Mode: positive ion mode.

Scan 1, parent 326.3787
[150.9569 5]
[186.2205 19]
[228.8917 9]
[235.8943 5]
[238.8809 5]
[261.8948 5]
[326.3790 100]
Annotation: Tentatively Didecyl-dimethylammonium, CCCCCCCCCC[N+](C)(C)CCCCCCCCCC or a related isomer (C22H48N, [M]+). Elutes at 678 s.

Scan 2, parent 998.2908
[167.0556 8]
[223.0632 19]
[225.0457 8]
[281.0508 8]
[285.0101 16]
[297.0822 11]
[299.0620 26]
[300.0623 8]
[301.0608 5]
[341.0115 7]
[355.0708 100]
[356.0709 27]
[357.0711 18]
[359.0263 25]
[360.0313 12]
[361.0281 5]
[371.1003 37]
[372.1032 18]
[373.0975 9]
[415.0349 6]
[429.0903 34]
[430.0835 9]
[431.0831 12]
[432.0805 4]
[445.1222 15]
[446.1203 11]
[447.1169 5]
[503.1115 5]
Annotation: Likely siloxane background ion. (p = 0.95). Elutes at 713 s.

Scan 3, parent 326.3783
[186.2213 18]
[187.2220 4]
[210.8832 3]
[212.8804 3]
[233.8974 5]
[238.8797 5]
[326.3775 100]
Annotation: Tentatively Didecyl-dimethylammonium, CCCCCCCCCC[N+](C)(C)CCCCCCCCCC or a related isomer (C22H48N, [M]+). Elutes at 741 s.

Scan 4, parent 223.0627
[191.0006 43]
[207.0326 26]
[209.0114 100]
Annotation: Reads as iron adduct ion (FeC7H19O4+). (p = 0.79). Elutes at 448 s.

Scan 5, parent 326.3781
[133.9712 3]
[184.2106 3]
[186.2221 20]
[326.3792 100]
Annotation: [M]+ of C22H48N; probably Didecyl-dimethylammonium, CCCCCCCCCC[N+](C)(C)CCCCCCCCCC or a near isomer. (p = 0.71). Elutes at 772 s.
Chance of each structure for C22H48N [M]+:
  0.71 Didecyl-dimethylammonium, CCCCCCCCCC[N+](C)(C)CCCCCCCCCC
  0.29 none of these
Peak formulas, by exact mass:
  326.3792: C22H48N+ (precursor)
  186.2221: C12H28N+

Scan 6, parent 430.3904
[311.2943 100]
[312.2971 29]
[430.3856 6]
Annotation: Tentatively bis(2-hydroxyethyl)-methyl-(2-octadecanoyloxyethyl)azanium, CCCCCCCCCCCCCCCCCC(=O)OCC[N+](C)(CCO)CCO or a related isomer (C25H52NO4, [M]+). (p = 0.62). Elutes at 706 s.
Chance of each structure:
  0.62 bis(2-hydroxyethyl)-methyl-(2-octadecanoyloxyethyl)azanium, CCCCCCCCCCCCCCCCCC(=O)OCC[N+](C)(CCO)CCO as [M]+
  0.04 2-(2-prop-2-enoxyethoxy)ethyl octadecanoate, C=CCOCCOCCOC(=O)CCCCCCCCCCCCCCCCC as [M+NH4]+
  0.03 2-[2-[2-(methylamino)ethoxy]ethoxy]ethyl octadecanoate, CCCCCCCCCCCCCCCCCC(=O)OCCOCCOCCNC as [M+H]+
  0.31 none of these
Peak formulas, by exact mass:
  430.3856: C25H52NO4+ (precursor)
  311.2943: C20H39O2+

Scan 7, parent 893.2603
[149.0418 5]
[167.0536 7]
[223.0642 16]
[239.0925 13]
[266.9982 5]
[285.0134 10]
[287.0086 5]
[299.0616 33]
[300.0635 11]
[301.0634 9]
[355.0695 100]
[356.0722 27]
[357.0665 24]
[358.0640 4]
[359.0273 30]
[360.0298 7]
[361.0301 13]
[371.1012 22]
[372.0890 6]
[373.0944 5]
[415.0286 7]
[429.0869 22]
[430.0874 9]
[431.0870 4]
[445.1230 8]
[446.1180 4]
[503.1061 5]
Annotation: Likely siloxane background ion. (p = 0.95). Elutes at 655 s.

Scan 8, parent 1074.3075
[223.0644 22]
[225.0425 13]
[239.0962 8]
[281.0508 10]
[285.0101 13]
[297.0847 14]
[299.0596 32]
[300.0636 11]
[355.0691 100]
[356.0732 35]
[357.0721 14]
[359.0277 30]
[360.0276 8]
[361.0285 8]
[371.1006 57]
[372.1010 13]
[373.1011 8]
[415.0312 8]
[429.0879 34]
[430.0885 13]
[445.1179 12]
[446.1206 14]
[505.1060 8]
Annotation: Likely siloxane background ion. (p = 0.95). Elutes at 755 s.

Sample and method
Acquired on: maXis
Sample metadata: run type: blank; method: C18 RP-UHPLC, maXis Impact HD, ESI positive
Data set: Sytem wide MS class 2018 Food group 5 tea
